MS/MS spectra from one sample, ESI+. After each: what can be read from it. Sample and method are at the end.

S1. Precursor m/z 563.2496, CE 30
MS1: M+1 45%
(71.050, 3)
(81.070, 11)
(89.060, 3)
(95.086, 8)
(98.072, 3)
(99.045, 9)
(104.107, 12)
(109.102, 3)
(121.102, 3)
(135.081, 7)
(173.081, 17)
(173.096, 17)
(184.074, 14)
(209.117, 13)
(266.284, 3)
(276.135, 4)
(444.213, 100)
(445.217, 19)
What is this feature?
Small ions: 135.081 C9H11O+, 104.107 C5H14NO+, 99.045 C5H7O2+, 95.086 C7H11+, 81.070 C6H9+. Candidate ion formulas, none certain: C30H35N4O7+ (90% of fragment height). tR 805 s.

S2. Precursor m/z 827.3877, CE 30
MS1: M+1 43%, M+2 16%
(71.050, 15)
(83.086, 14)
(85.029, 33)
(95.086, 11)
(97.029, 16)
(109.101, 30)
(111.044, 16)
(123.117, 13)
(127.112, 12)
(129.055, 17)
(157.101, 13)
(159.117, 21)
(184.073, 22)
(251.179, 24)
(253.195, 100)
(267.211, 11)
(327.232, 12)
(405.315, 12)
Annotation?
Small ions: 159.117 C12H15+, 129.055 C6H9O3+, 111.044 C6H7O2+, 109.101 C8H13+, 97.029 C5H5O2+, 85.029 C4H5O2+, 83.086 C6H11+, 71.050 C4H7O+. tR 809 s.

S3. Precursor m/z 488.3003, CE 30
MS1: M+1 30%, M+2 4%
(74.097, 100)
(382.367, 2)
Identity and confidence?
Ion formula probably C28H42NO6+. Estimated probability 0.80. tR 814 s.

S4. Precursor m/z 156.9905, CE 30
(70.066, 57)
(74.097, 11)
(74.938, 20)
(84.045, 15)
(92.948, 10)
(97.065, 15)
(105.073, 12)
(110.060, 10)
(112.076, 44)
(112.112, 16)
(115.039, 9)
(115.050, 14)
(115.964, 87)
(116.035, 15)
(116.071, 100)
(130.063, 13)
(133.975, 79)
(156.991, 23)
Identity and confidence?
Unknown. tR 815 s.

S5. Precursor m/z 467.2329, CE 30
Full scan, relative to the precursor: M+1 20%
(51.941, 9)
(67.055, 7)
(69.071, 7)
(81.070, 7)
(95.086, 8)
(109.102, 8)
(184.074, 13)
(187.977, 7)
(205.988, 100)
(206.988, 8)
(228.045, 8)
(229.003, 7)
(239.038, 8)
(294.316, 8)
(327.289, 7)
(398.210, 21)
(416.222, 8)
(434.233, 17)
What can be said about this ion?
Small ions: 109.102 C8H13+, 95.086 C7H11+, 81.070 C6H9+, 69.071 C5H9+, 67.055 C5H7+. tR 807 s.

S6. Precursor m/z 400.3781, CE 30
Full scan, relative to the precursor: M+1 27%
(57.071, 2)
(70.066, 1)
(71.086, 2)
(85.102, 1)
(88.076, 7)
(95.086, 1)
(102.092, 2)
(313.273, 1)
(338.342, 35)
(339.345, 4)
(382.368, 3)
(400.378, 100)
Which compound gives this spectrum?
Fragment formulas: 382.368 C24H48NO2+, 338.342 C22H44NO+, 88.076 C4H10NO+, 71.086 C5H11+. [M+H]+ of C24H49NO3; a weak lead is CCCCCCCCC=CCCCCCCCCN(CCO)CCOCCO or something close to it. Estimated probability 0.69. tR 813 s.
Structure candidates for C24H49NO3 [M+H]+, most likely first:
  CCCCCCCCC=CCCCCCCCCN(CCO)CCOCCO (0.69)
  none of these (0.31)

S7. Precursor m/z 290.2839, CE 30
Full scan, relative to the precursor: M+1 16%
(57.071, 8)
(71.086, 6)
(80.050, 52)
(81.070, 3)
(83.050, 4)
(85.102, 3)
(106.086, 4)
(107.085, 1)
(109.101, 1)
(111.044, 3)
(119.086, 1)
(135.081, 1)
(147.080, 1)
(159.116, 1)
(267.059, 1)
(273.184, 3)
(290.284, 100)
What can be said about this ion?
[M]+ of C20H36N; a weak lead is 1-pentadecylpyridin-1-ium, CCCCCCCCCCCCCCC[n+]1ccccc1 or something close to it. Estimated probability 0.54. tR 810 s.
Structure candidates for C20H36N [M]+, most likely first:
  1-pentadecylpyridin-1-ium, CCCCCCCCCCCCCCC[n+]1ccccc1 (0.54)
  none of these (0.46)

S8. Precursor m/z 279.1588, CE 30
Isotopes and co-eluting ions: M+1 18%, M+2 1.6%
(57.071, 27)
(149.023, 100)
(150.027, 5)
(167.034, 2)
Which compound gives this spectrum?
Fragments: 149.023 C8H5O3+, 57.071 C4H9+. [M+H]+ of C16H22O4; a weak lead is Dibutyl phthalate, CCCCOC(=O)c1ccccc1C(=O)OCCCC or something close to it. Estimated probability 0.55. tR 813 s.
Structure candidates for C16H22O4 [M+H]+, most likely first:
  Dibutyl phthalate, CCCCOC(=O)c1ccccc1C(=O)OCCCC (0.55)
  Diisobutyl phthalate, CC(C)COC(=O)c1ccccc1C(=O)OCC(C)C (0.11)
  none of these (0.34)

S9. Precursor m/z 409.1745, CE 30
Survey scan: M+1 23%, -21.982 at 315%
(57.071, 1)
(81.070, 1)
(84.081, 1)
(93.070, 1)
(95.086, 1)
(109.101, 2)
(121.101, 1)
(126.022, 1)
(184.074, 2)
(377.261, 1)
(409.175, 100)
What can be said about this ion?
Small ions: 121.101 C9H13+, 109.101 C8H13+, 95.086 C7H11+, 93.070 C7H9+, 84.081 C5H10N+, 81.070 C6H9+. Often a marker: 84.081 (lysine or pipecolate immonium); isomers are possible. tR 809 s.

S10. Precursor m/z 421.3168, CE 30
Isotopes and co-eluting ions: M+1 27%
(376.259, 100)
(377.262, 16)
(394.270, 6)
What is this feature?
Neutral losses: C2H7N to 376.259. Ion formula probably C23H41N4O3+. Estimated probability 0.51. tR 807 s.

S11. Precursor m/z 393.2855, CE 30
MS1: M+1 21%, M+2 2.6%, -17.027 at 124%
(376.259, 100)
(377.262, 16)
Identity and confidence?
Neutral losses: NH3 to 376.259. Ion formula probably C21H37N4O3+. Estimated probability 0.68. tR 807 s.
Structure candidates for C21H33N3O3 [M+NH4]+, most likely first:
  CC(C)(C)C(=O)Nc1cc(NC(=O)C(C)(C)C)cc(NC(=O)C(C)(C)C)c1 (0.30)
  CC(C)(C)C(=O)Nc1ccc(NC(=O)C(C)(C)C)c(NC(=O)C(C)(C)C)c1 (0.05)
  none of these (0.65)

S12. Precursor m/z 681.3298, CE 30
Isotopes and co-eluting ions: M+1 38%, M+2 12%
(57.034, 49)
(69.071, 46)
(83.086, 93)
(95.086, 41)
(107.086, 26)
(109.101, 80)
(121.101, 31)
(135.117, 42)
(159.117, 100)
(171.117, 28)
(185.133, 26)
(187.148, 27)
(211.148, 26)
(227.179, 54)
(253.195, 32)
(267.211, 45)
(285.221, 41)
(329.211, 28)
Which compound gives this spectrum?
Small ions: 171.117 C13H15+, 159.117 C12H15+, 135.117 C10H15+, 121.101 C9H13+, 109.101 C8H13+, 95.086 C7H11+, 83.086 C6H11+, 69.071 C5H9+. tR 817 s.

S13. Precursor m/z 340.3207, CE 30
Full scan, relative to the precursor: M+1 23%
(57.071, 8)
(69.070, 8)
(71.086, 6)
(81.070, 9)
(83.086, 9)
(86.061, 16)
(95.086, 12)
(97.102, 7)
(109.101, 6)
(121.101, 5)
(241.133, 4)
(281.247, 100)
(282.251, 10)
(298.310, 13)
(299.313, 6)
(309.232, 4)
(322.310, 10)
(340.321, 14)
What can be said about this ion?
Neutral losses: H2O to 322.310, C2H2O to 298.310, C3H9N to 281.247. Fragment formulas: 281.247 C18H33O2+, 86.061 C4H8NO+. Probably FA 16:1 ester of choline, C21H42NO2, as [M]+. Estimated probability 0.74. tR 811 s.

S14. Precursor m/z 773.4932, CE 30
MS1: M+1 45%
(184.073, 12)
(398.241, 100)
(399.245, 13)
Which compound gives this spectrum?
Tentatively CC(C)(C)C(=O)Nc1cc(NC(=O)C(C)(C)C)cc(NC(=O)C(C)(C)C)c1 (C21H33N3O3, [2M+Na]+). This ion alone may not settle the call. Estimated probability 0.53. tR 808 s.

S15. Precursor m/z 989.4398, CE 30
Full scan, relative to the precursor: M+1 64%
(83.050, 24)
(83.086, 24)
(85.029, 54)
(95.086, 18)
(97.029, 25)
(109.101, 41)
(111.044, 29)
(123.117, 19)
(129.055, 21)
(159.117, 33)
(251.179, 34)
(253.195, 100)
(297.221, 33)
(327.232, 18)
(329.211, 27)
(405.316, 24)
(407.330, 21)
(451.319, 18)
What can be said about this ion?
Fragment formulas: 253.195 C19H25+, 109.101 C8H13+, 85.029 C4H5O2+. Ion formula probably C47H73O20S+. Estimated probability 0.54. tR 811 s.

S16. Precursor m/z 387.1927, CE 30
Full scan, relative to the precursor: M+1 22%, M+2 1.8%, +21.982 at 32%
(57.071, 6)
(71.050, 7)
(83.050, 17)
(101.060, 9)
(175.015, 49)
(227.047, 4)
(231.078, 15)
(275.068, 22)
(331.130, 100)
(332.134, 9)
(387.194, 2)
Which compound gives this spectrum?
Neutral losses: C4H8 to 331.130. Fragments: 331.130 C17H19N2O5+, 275.068 C13H11N2O5+, 83.050 C5H7O+. Ion formula probably C21H27N2O5+. Estimated probability 0.75. tR 808 s.

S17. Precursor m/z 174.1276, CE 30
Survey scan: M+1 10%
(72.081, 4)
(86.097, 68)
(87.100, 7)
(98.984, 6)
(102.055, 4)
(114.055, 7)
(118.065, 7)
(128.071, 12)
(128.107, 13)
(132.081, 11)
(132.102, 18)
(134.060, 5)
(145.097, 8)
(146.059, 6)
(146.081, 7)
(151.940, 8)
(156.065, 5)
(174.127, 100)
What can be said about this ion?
Neutral losses: C3H6 to 132.081, C4H8 to 118.065. Main product ions: 132.081 C9H10N+, 118.065 C8H8N+, 86.097 C5H12N+, 72.081 C4H10N+. Ion formula probably C12H16N+. Estimated probability 0.56. tR 805 s.
Structure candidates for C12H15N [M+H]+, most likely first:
  3-(2-methylpropyl)-1H-indole, CC(C)Cc1c[nH]c2ccccc12 (0.13)
  3-butyl-1H-indole, CCCCc1c[nH]c2ccccc12 (0.06)
  none of these (0.81)

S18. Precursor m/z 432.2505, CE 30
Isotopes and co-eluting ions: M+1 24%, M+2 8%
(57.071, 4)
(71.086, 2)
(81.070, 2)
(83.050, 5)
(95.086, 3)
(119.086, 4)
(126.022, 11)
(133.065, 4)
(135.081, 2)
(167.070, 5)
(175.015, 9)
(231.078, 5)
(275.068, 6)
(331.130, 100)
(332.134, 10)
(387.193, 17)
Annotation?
Neutral losses: C2H7N to 387.193. Small ions: 83.050 C5H7O+. tR 810 s.

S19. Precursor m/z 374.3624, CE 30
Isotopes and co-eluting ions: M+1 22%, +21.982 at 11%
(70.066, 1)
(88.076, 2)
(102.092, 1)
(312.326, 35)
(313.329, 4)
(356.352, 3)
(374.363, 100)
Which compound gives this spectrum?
Peaks explained: 312.326 C20H42NO+, 88.076 C4H10NO+. [M+H]+ of C22H47NO3; a weak lead is 2-[hexadecyl-[2-(2-hydroxyethoxy)ethyl]amino]ethanol, CCCCCCCCCCCCCCCCN(CCO)CCOCCO or something close to it. Estimated probability 0.60. tR 805 s.
Structure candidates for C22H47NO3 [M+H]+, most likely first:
  2-[hexadecyl-[2-(2-hydroxyethoxy)ethyl]amino]ethanol, CCCCCCCCCCCCCCCCN(CCO)CCOCCO (0.60)
  none of these (0.40)

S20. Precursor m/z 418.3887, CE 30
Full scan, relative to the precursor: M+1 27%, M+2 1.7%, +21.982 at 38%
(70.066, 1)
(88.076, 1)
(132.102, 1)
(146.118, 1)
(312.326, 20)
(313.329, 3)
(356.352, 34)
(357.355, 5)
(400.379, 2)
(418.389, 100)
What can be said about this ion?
Fragment formulas: 400.379 C24H50NO3+, 356.352 C22H46NO2+, 312.326 C20H42NO+. [M+H]+ of C24H51NO4; a weak lead is CCCCCCCCCCCCCCCCN(CCOCCO)CCOCCO or something close to it. Estimated probability 0.66. tR 806 s.
Structure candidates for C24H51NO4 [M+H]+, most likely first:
  CCCCCCCCCCCCCCCCN(CCOCCO)CCOCCO (0.66)
  none of these (0.34)

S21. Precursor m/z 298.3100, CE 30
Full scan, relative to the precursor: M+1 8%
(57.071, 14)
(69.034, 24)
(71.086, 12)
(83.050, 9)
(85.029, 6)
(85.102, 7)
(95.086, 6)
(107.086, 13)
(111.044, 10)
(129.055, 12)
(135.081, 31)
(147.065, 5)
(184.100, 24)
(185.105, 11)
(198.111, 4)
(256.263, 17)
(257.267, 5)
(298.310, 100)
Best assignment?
Neutral losses: C3H6 to 256.263. C19H40NO+; most likely C19H39NO as [M+H]+. No structure assigned. This scan alone may not settle the call. Estimated probability 0.78. tR 815 s.

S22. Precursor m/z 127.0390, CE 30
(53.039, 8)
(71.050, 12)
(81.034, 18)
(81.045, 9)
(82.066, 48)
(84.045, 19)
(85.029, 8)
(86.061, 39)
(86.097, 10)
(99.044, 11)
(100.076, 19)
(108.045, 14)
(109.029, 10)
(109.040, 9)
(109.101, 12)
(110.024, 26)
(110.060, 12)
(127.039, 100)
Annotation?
Neutral losses: CH2O2 to 81.034. Small ions: 109.029 C6H5O2+, 99.044 C5H7O2+, 85.029 C4H5O2+, 81.045 C4H5N2+, 81.034 C5H5O+, 71.050 C4H7O+. The spectrum may be mixed. tR 812 s.

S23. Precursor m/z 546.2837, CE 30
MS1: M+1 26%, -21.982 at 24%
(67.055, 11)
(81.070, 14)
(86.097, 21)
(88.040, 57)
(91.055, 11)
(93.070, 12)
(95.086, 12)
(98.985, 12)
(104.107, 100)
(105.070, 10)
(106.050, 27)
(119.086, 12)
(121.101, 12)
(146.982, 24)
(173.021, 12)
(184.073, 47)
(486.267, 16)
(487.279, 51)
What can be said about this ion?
Fragment formulas: 184.073 C5H15NO4P+, 106.050 C3H8NO3+, 104.107 C5H14NO+, 88.040 C3H6NO2+. A weak lead: LPS 20:4, C26H44NO9P, [M+H]+. Estimated probability 0.60. tR 809 s.

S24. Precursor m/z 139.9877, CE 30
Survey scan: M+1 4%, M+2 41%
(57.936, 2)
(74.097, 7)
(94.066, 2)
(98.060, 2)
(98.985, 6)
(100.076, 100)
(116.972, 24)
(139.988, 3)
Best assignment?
Not annotated. tR 808 s.

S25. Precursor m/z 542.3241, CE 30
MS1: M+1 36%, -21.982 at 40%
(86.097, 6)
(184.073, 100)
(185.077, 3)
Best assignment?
Assigned ions: 184.073 C5H15NO4P+, 86.097 C5H12N+. Ion formula C28H49NO7P+; adduct and structure open. Estimated probability 1.00. tR 816 s.

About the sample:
Organism or sample type: Mus musculus
MS platform: Thermo Q Exactive Orbitrap
Sample metadata: material: kidney; method: positive mode; treatment: sham surgery; strain: C57BL/6; time: day 21 after surgery
Dataset: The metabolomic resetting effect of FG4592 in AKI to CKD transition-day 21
